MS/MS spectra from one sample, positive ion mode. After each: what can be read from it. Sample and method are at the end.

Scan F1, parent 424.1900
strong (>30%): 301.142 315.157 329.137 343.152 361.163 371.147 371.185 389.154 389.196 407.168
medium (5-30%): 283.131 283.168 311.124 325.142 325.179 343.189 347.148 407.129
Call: Reads as metal adduct ion. A better scan would help confirm this. Estimated probability 0.71. RT 6.0 min.

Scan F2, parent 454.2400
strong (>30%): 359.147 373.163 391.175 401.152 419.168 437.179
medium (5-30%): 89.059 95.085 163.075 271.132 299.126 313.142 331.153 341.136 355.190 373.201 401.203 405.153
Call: The ion is C23H36NO8+. RT 6.1 min.

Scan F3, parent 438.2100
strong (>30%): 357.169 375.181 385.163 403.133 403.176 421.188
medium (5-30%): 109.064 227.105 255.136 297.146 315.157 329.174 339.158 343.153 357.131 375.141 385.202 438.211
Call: Likely formula C22H28O8 ([M+NH4]+, ion C22H32NO8+). Estimated probability 0.93. RT 6.1 min.

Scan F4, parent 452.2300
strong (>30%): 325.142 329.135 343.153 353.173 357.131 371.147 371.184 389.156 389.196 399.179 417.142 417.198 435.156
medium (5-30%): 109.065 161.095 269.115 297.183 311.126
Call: By mass alone: 109.065 C7H9O+. No formula scored well. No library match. RT 6.1 min.

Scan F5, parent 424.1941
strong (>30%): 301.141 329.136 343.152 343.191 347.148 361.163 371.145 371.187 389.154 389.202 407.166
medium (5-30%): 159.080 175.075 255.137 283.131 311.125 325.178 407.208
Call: Fragment formulas: 361.163 C20H25O6+, 343.152 C20H23O5+. Likely formula C21H26O8 ([M+NH4]+, ion C21H30NO8+). RT 6.1 min.

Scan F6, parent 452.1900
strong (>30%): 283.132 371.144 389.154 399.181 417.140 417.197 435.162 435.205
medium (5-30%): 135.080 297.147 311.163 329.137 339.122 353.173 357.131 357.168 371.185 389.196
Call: Tentative composition C22H30NO9+. A better scan would help confirm this. RT 6.2 min.

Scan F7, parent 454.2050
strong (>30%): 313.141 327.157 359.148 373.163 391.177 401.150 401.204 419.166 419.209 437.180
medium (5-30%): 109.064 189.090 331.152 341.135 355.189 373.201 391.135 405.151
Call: Peaks explained: 437.180 C22H29O9+, 373.163 C21H25O6+, 359.148 C20H23O6+. The ion is C22H32NO9+. Estimated probability 1.00. RT 6.2 min.

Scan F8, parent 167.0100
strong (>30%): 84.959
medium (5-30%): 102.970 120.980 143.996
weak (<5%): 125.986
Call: Probably not a sample metabolite as such: calcium adduct ion, CaC3H8N2O2Na+. Estimated probability 0.86. RT 6.3 min.

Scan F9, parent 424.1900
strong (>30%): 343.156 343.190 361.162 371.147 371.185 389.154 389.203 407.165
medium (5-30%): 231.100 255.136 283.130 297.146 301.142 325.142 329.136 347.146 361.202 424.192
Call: Reads as metal adduct ion. A better scan would help confirm this. Estimated probability 0.71. RT 6.3 min.

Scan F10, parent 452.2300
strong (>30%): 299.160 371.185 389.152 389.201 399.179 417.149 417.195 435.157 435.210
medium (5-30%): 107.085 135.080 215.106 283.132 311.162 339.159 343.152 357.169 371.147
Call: By mass alone: 135.080 C9H11O+, 107.085 C8H11+. No formula scored well. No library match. RT 6.3 min.

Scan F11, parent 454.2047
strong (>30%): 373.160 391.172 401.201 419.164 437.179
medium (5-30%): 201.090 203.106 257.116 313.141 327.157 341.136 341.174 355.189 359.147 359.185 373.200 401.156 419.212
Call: Mass differences fit NH3 to 437.179. Fragment formulas: 437.179 C22H29O9+, 391.172 C21H27O7+. Likely formula C22H28O9 ([M+NH4]+, ion C22H32NO9+). Estimated probability 0.95. RT 6.4 min.

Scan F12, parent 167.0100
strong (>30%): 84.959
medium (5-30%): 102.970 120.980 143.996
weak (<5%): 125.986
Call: Probably not a sample metabolite as such: calcium adduct ion, CaC3H8N2O2Na+. Estimated probability 0.86. RT 6.4 min.

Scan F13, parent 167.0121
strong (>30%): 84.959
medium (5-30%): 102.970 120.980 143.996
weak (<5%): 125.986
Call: Reads as inorganic or metal-containing ion. Estimated probability 0.80. RT 6.5 min.

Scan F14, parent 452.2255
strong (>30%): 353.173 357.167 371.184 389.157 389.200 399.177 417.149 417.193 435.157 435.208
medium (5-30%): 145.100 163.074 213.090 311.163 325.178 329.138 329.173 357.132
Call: Fragment formulas: 399.177 C23H27O6+, 371.184 C22H27O5+, 357.167 C21H25O5+, 353.173 C22H25O4+. Likely formula C23H30O8 ([M+NH4]+, ion C23H34NO8+). Estimated probability 0.94. RT 6.5 min.

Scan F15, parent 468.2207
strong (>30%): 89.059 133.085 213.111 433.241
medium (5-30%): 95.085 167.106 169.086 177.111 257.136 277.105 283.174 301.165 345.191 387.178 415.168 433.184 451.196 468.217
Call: Mass differences fit H2O + NH3 to 433.184. Tentative composition C23H34NO9+. Estimated probability 0.53. RT 6.6 min.

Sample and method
Source given for the study: environmental samples
Acquired on: Q Exactive
Preparation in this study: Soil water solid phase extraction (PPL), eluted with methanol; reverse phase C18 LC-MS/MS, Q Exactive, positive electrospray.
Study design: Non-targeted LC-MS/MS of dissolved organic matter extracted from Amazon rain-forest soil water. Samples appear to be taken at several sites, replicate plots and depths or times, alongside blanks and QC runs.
Extract: solid phase extraction (PPL), methanol
Method: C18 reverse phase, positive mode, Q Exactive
Setting: Amazon rain-forest soil
Material: soil dissolved organic matter
Data set: Soil DOM
